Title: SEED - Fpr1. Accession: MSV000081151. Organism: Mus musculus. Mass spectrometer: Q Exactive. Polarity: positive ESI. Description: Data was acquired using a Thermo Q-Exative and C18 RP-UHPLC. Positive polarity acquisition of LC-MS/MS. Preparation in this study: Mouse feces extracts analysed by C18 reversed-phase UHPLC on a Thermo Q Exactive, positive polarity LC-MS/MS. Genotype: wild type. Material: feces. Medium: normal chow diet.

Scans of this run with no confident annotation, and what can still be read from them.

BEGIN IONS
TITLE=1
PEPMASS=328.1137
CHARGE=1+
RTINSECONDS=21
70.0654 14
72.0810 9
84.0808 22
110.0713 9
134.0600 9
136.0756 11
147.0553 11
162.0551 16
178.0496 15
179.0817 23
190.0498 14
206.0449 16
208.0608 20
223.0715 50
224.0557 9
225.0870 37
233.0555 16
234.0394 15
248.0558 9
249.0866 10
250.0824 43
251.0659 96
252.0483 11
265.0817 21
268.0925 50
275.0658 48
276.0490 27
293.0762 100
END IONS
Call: Likely metal adduct ion.

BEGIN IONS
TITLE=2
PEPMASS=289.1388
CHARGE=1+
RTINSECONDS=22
61.0288 2 C2H5O2+
70.0654 9 C4H8N+
72.0811 3 C4H10N+
84.0809 7 C5H10N+
116.0706 4 C5H10NO2+
133.0759 4 C8H9N2+
147.0917 3 C9H11N2+
154.0864 3 C8H12NO2+
163.0866 5 C9H11N2O+
175.0866 15 C10H11N2O+
175.1187 3
181.0965 4 C9H13N2O2+
189.1023 9 C11H13N2O+
193.0973 7 C10H13N2O2+ (C2H8O4 lost)
194.0812 3 C10H12NO3+ (C2H9NO3 lost)
198.0761 7 C9H12NO4+ (C3H9NO2 lost)
205.0975 4 C11H13N2O2+ (CH8O4 lost)
208.0969 4 C11H14NO3+ (CH7NO3 lost)
210.1121 3 C11H16NO3+ (CH5NO3 lost)
211.1079 4 C10H15N2O3+ (C2H6O3 lost)
217.0974 17 C12H13N2O2+ (H8O4 lost)
235.1076 10 C12H15N2O3+ (3 H2O lost)
236.0914 7 C12H14NO4+ (2 H2O + NH3 lost)
253.1178 10 C12H17N2O4+ (2 H2O lost)
254.1019 11 C12H16NO5+ (H2O + NH3 lost)
271.1285 24 C12H19N2O5+ (H2O lost)
272.1100 5
289.1390 100 C12H21N2O6+ precursor
END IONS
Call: C12H21N2O6+; most likely C12H20N2O6 as [M+H]+. No structure assigned. Class: Diazines. A better scan would help confirm this.
Candidates for C12H20N2O6 [M+H]+, with the chance of each: 4-[6-(2,3,4-trihydroxybutyl)pyrazin-2-yl]butane-1,2,3-triol, OCC(O)C(O)Cc1cncc(CC(O)C(O)CO)n1: 8%; 4-[5-(2,3,4-trihydroxybutyl)pyrazin-2-yl]butane-1,2,3-triol, OCC(O)C(O)Cc1cnc(CC(O)C(O)CO)cn1 (in silico): 6%; 1-[5-(3,4-dihydroxybutyl)pyrazin-2-yl]butane-1,2,3,4-tetrol, OCC(O)CCc1cnc(C(O)C(O)C(O)CO)cn1: 4%; other: 82%

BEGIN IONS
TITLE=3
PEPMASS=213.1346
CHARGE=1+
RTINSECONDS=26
55.0547 3 C4H7+
70.0654 6 C4H8N+
82.0654 2 C5H8N+
84.0808 8 C5H10N+
88.0758 2 C4H10NO+
101.0598 3 C5H9O2+
110.0713 2 C5H8N3+
110.0967 2 C7H12N+
112.0393 4 C5H6NO2+
113.0820 7 C4H9N4+
114.0662 4 C4H8N3O+ (C5H9NO lost)
124.0758 4 C7H10NO+ (C2H7N3O lost)
125.0710 4 C6H9N2O+ (C3H8N2O lost)
126.0551 4 C6H8NO2+ (C3H9N3 lost)
128.9507 8
146.9614 6
152.0705 4 C8H10NO2+ (CH7N3 lost)
167.0818 3 C8H11N2O2+ (CH6N2 lost)
168.0662 2
168.1132 7 C8H14N3O+ (CH3NO lost)
170.0812 5
182.0927 5 C8H12N3O2+ (CH5N lost)
185.1283 3
195.0770 5
195.1256 11
196.0610 2
196.1090 4 C9H14N3O2+ (NH3 lost)
213.1352 100 C9H17N4O2+ precursor
END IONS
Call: Ion formula probably C9H17N4O2+.

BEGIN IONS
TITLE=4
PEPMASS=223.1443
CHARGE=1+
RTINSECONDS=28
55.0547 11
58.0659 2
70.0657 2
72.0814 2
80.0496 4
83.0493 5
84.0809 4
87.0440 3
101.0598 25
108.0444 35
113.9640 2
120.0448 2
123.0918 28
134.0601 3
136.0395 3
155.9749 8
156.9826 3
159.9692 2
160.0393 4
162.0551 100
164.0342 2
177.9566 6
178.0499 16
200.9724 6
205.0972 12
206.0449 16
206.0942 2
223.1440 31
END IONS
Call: Ion formula probably C12H19N2O2+. A better scan would help confirm this. Some main peaks are unassigned, so the spectrum may be mixed.

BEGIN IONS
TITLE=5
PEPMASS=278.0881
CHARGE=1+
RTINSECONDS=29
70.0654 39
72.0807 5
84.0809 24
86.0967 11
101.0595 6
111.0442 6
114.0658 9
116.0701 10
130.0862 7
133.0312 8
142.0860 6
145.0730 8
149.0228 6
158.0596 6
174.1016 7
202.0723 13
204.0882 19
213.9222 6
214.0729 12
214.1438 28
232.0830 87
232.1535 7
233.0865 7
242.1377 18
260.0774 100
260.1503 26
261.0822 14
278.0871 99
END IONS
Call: Precursor loses H2O to 260.0774, CH2O2 to 232.0830, CH2O2 + H2O to 214.0729, C2H2O3 to 204.0882. Candidate ion formulas, none certain: C11H12N5O4+ (66% of fragment height); C11H20NO3S2+ (72% of fragment height). If right, neutral C11H11N5O4, [M+H]+. Assuming C11H12N5O4+: main product ions: 260.0774 C11H10N5O3+, 232.0830 C10H10N5O2+, 214.0729 C10H8N5O+, 204.0882 C9H10N5O+, 202.0723 C9H8N5O+, 174.1016 C10H12N3+, 149.0228 C8H5O3+, 114.0658 C4H8N3O+, 111.0442 C6H7O2+, 101.0595 C5H9O2+, 70.0654 C4H8N+.

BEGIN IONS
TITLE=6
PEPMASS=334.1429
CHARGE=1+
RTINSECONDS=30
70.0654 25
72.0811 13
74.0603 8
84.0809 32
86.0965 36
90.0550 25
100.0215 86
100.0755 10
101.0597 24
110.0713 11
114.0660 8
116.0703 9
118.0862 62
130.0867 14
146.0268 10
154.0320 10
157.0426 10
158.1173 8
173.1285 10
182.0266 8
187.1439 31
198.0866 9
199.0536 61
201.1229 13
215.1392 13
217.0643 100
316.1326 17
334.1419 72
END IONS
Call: Precursor loses H2O to 316.1326. Fragments with one fitting formula: 173.1285 C8H17N2O2+, 130.0867 C6H12NO2+, 118.0862 C5H12NO2+, 116.0703 C5H10NO2+, 114.0660 C4H8N3O+, 110.0713 C5H8N3+, 101.0597 C5H9O2+, 90.0550 C3H8NO2+, 86.0965 C5H12N+, 84.0809 C5H10N+, 74.0603 C3H8NO+, 72.0811 C4H10N+, 70.0654 C4H8N+. Candidate ion formulas, none certain: C13H24N3O5S+ (100% of fragment height).

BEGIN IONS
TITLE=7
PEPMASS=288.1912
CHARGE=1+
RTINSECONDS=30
56.0499 4
70.0654 29 C4H8N+
72.0810 100 C4H10N+
82.0652 9 C5H8N+
84.0444 8 C4H6NO+
84.0809 71 C5H10N+
86.0965 56 C5H12N+
101.0597 8 C5H9O2+
110.0711 8 C5H8N3+
112.0758 4
114.0661 20 C4H8N3O+
116.0705 17 C5H10NO2+
127.0390 6 C6H7O3+
128.0705 39 C6H10NO2+
129.1025 15 C6H13N2O+
130.0863 29 C6H12NO2+
142.0862 11 C7H12NO2+
144.0652 8 C6H10NO3+
144.1023 15 C7H14NO2+
147.1128 5 C6H15N2O2+
154.0860 7 C8H12NO2+
171.1491 37 C9H19N2O+
175.1066 4
185.1651 22 C10H21N2O+
189.1234 7 C8H17N2O3+ (C5H9NO lost)
196.1090 7
199.1439 20 C10H19N2O2+ (C3H7NO2 lost)
213.1604 8 C11H21N2O2+ (C2H5NO2 lost)
END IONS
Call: C13H26N3O4+; most likely C13H25N3O4 as [M+H]+. No structure assigned. Class: Polypeptides. A better scan would help confirm this.
Candidates for C13H25N3O4 [M+H]+, with the chance of each: Ile-Val-Gly, CCC(C)C(N)C(=O)NC(C(=O)NCC(=O)O)C(C)C: 35%; Val-Ile-Gly, CCC(C)C(NC(=O)C(N)C(C)C)C(=O)NCC(=O)O: 3%; other: 62%

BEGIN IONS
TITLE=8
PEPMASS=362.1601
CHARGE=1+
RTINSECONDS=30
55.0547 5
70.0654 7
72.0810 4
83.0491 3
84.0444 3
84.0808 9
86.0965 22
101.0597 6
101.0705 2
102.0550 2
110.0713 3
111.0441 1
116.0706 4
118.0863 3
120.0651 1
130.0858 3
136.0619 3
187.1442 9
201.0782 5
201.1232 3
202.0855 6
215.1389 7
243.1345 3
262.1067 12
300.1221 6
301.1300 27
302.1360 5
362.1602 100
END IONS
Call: Fragments with one fitting formula: 136.0619 C5H6N5+, 120.0651 C4H10NO3+, 118.0863 C5H12NO2+, 116.0706 C5H10NO2+, 111.0441 C6H7O2+, 110.0713 C5H8N3+, 102.0550 C4H8NO2+, 101.0705 C4H9N2O+, 101.0597 C5H9O2+, 86.0965 C5H12N+, 84.0808 C5H10N+, 84.0444 C4H6NO+, 83.0491 C5H7O+, 72.0810 C4H10N+, 70.0654 C4H8N+, 55.0547 C4H7+.
